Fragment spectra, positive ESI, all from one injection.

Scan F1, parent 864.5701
57.0699 (4, C4H9+), 86.0966 (60, C5H12N+), 109.1011 (6, C8H13+), 119.9964 (4), 129.1457 (6), 146.9818 (21, C2H5NaO4P+), 184.0730 (100), 185.0770 (5), 681.5078 (7)
Which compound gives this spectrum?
Tentative composition C46H84NNaO10P+. Another ion of the same compound would help confirm this. Confidence 0.84. It comes off at 508 s.

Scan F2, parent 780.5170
59.0350 (3), 67.0546 (5, C5H7+), 71.0858 (3), 81.0699 (5, C6H9+), 86.0965 (53, C5H12N+), 95.0853 (13, C7H11+), 146.9815 (52, C2H5NaO4P+), 152.0424 (3), 184.0732 (100), 254.1506 (3), 412.9601 (4), 493.2495 (3), 597.4541 (15), 721.4338 (4)
Best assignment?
Tentative composition C41H76NNaO9P+. Another ion of the same compound would help confirm this. Confidence 0.54. It comes off at 511 s.

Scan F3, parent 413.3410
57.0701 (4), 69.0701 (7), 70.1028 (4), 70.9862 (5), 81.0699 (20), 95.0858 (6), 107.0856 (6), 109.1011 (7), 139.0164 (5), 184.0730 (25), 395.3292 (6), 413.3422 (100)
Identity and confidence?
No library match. No formula scored well. Small ions: 109.1011 C8H13+, 107.0856 C8H11+, 95.0858 C7H11+, 81.0699 C6H9+, 69.0701 C5H9+, 57.0701 C4H9+. It comes off at 512 s.

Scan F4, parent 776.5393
57.0704 (3), 67.0545 (4, C5H7+), 71.0856 (9, C5H11+), 79.0543 (3), 81.0699 (13, C6H9+), 83.0858 (3), 86.0964 (11, C5H12N+), 95.0853 (4, C7H11+), 109.1011 (3), 147.1165 (3), 184.0731 (100, C5H15NO4P+), 185.0762 (8), 277.2155 (4), 617.5121 (8, C39H69O5+)
What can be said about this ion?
A weak lead: PS 35:1, C41H78NO10P, [M+H]+. Confidence 0.52. It comes off at 522 s.

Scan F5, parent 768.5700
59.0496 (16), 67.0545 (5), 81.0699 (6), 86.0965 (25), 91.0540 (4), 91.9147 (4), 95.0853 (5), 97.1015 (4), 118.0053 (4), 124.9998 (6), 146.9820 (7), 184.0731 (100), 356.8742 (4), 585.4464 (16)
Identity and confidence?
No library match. No formula scored well. Small ions: 86.0965 C5H12N+, 81.0699 C6H9+, 59.0496 C3H7O+. It comes off at 528 s.

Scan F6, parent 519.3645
56.9560 (4), 67.9860 (4), 71.0108 (4, CH4NaO2+), 95.0854 (6, C7H11+), 181.0832 (23, C8H14NaO3+), 237.1109 (7), 325.2901 (6), 399.8907 (7), 519.3652 (100, C29H52NaO6+ precursor)
Which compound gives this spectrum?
Tentative composition C29H52NaO6+. Confidence 0.50. It comes off at 529 s.

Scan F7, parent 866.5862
86.0965 (79, C5H12N+), 94.9565 (6), 124.0028 (5), 125.0321 (5), 146.9811 (23), 184.0732 (100, C5H15NO4P+), 278.8773 (7), 285.2430 (7, C17H33O3+), 320.7090 (6), 410.0825 (8), 536.3317 (6), 595.2887 (6), 683.5252 (7, C43H71O6+), 766.7388 (7)
Annotation?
A weak lead: PC 40:6;O2, C48H84NO10P, [M+H]+. Confidence 0.59. It comes off at 538 s.

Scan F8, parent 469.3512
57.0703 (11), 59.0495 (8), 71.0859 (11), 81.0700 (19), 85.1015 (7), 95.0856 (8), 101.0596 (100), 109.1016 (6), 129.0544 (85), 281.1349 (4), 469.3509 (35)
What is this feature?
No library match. Formula candidates: C27H49O6+ (95% of fragment height). If right, neutral C27H48O6, [M+H]+. If C27H49O6+: main product ions: 129.0544 C6H9O3+, 109.1016 C8H13+, 101.0596 C5H9O2+, 95.0856 C7H11+, 85.1015 C6H13+, 81.0700 C6H9+, 71.0859 C5H11+, 59.0495 C3H7O+, 57.0703 C4H9+. It comes off at 541 s.

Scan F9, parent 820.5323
60.0811 (2), 81.0700 (1), 86.0965 (13, C5H12N+), 104.1069 (2), 125.0000 (5, C2H6O4P+), 184.0732 (100, C5H15NO4P+), 185.0767 (18), 186.0777 (4)
Identity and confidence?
Tentative composition C42H79NO12P+. Confidence 0.50. It comes off at 544 s.

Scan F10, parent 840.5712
67.0546 (5, C5H7+), 71.0856 (4, C5H11+), 86.0964 (100, C5H12N+), 91.9103 (4), 91.9155 (5), 109.1020 (4), 119.0852 (5, C9H11+), 146.9815 (51, C2H5NaO4P+), 184.0733 (83), 214.8168 (4), 406.9828 (4), 657.5065 (29), 753.1649 (4), 781.5081 (4)
Best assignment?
A weak lead: PC 36:2;O2, C44H84NO10P, [M+Na]+. Another ion of the same compound would help confirm this. Confidence 0.59. It comes off at 551 s.

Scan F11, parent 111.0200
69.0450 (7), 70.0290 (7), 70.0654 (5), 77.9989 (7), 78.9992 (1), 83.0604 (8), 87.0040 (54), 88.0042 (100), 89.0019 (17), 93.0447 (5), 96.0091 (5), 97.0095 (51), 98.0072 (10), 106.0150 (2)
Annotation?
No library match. No formula scored well. It comes off at 560 s.

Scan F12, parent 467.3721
57.0704 (26, C4H9+), 67.0545 (52, C5H7+), 69.0702 (8, C5H9+), 71.0857 (27, C5H11+), 81.0702 (10, C6H9+), 83.0856 (9, C6H11+), 85.1011 (10, C6H13+), 91.9116 (9), 95.0854 (31, C7H11+), 109.1010 (100, C8H13+), 155.1068 (8, C9H15O2+), 173.1170 (30, C9H17O3+), 396.7357 (6), 467.3735 (51, C28H51O5+ precursor)
Annotation?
Tentative composition C28H51O5+. Confidence 0.81. It comes off at 566 s.

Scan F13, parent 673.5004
59.0495 (5, C3H7O+), 67.0546 (3, C5H7+), 71.0857 (2), 81.0700 (3, C6H9+), 83.0858 (4, C6H11+), 95.0856 (5, C7H11+), 97.1013 (4, C7H13+), 195.0986 (3, C9H16NaO3+), 335.1823 (4, C17H28NaO5+), 335.2188 (63, C18H32NaO4+), 336.2247 (6), 339.2874 (3, C19H40NaO3+), 391.2448 (22, C21H36NaO5+), 673.5007 (100, C39H70NaO7+ precursor)
Annotation?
Likely formula C39H70O7 ([M+Na]+, ion C39H70NaO7+). A better scan would help confirm this. Confidence 0.73. It comes off at 572 s.

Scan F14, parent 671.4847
61.0093 (4), 65.9981 (5), 67.0545 (5, C5H7+), 69.0703 (6, C5H9+), 81.0701 (10, C6H9+), 91.9130 (7), 95.0855 (21, C7H11+), 109.1007 (7, C8H13+), 125.0961 (5, C8H13O+), 159.9567 (5), 333.2030 (54, C18H30NaO4+), 389.2291 (34, C21H34NaO5+), 627.8461 (6), 671.4845 (100, C39H68NaO7+ precursor)
Which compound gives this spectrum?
Tentative composition C39H68NaO7+. It comes off at 578 s.

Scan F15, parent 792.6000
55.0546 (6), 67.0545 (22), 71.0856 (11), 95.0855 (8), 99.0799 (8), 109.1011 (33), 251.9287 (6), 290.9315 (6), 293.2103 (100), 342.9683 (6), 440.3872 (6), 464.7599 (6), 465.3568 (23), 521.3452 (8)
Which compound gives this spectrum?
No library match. No formula scored well. Small ions: 109.1011 C8H13+, 95.0855 C7H11+, 71.0856 C5H11+, 67.0545 C5H7+, 55.0546 C4H7+. It comes off at 585 s.

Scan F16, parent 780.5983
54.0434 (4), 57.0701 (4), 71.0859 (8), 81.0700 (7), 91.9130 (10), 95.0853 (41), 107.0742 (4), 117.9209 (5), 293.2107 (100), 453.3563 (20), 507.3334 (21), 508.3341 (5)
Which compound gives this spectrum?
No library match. No formula scored well. Small ions: 95.0853 C7H11+, 81.0700 C6H9+, 71.0859 C5H11+. It comes off at 592 s.

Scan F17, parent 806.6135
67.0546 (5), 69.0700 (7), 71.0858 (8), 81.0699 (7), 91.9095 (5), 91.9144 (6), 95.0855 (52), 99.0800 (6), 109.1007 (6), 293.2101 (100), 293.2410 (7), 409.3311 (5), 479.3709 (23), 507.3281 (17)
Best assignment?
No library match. No formula scored well. Small ions: 109.1007 C8H13+, 95.0855 C7H11+, 81.0699 C6H9+, 71.0858 C5H11+, 69.0700 C5H9+. It comes off at 594 s.

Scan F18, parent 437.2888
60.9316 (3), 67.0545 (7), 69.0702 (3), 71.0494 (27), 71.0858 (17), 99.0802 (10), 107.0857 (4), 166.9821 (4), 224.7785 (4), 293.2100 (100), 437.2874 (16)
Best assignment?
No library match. Formula candidates: C25H41O6+ (83% of fragment height). If right, neutral C25H40O6, [M+H]+. If C25H41O6+: assigned ions: 293.2100 C18H29O3+, 107.0857 C8H11+, 99.0802 C6H11O+, 71.0858 C5H11+, 71.0494 C4H7O+, 67.0545 C5H7+. It comes off at 602 s.

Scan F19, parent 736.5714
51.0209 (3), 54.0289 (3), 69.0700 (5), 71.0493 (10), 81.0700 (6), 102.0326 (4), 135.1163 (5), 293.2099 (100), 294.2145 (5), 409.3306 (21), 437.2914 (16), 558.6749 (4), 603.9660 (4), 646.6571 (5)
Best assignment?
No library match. No formula scored well. Small ions: 135.1163 C10H15+, 81.0700 C6H9+, 71.0493 C4H7O+. It comes off at 604 s.

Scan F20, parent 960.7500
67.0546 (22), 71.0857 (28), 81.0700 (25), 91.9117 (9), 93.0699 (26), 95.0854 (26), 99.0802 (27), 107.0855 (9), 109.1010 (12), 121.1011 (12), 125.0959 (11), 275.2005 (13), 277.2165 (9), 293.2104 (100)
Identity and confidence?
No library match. No formula scored well. Small ions: 125.0959 C8H13O+, 121.1011 C9H13+, 109.1010 C8H13+, 107.0855 C8H11+, 99.0802 C6H11O+, 95.0854 C7H11+, 93.0699 C7H9+, 81.0700 C6H9+, 71.0857 C5H11+, 67.0546 C5H7+. It comes off at 624 s.

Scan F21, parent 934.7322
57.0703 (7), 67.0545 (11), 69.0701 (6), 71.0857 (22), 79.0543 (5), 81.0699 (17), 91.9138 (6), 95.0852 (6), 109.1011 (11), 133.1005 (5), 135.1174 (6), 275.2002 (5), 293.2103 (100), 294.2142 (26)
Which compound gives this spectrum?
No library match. No formula scored well. Small ions: 135.1174 C10H15+, 133.1005 C10H13+, 109.1011 C8H13+, 95.0852 C7H11+, 81.0699 C6H9+, 71.0857 C5H11+, 69.0701 C5H9+, 67.0545 C5H7+, 57.0703 C4H9+. It comes off at 636 s.

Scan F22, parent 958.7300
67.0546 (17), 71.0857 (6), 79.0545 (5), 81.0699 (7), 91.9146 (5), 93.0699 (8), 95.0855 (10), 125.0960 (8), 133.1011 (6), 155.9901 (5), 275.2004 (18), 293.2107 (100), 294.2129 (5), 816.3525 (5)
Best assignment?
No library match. No formula scored well. Small ions: 133.1011 C10H13+, 125.0960 C8H13O+, 95.0855 C7H11+, 93.0699 C7H9+, 81.0699 C6H9+, 71.0857 C5H11+, 67.0546 C5H7+. It comes off at 647 s.

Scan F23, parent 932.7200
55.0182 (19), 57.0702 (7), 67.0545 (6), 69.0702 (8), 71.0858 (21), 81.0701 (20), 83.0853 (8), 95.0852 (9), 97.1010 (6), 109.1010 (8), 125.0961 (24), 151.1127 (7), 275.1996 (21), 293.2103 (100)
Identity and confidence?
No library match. No formula scored well. Small ions: 125.0961 C8H13O+, 109.1010 C8H13+, 97.1010 C7H13+, 95.0852 C7H11+, 83.0853 C6H11+, 81.0701 C6H9+, 71.0858 C5H11+, 69.0702 C5H9+, 67.0545 C5H7+, 57.0702 C4H9+, 55.0182 C3H3O+. It comes off at 650 s.

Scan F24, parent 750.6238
67.0546 (13, C5H7+), 69.0702 (8, C5H9+), 81.0700 (10, C6H9+), 83.0855 (8, C6H11+), 95.0855 (100, C7H11+), 132.8980 (7), 284.8027 (8), 357.3845 (7), 451.3416 (36, C27H47O5+), 477.5515 (8), 479.3741 (29, C29H51O5+), 509.2080 (9), 575.5056 (10), 589.5988 (7)
What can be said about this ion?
Tentative composition C45H84NO7+. It comes off at 691 s.

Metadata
Sample origin: Mus musculus
Instrument: Q Exactive
Preparation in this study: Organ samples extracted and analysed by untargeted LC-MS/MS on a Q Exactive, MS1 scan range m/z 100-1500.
Material: thymus
Sex: female
Dataset: ABX 3D Mouse Plates 22-28
Keywords: 3DMouse
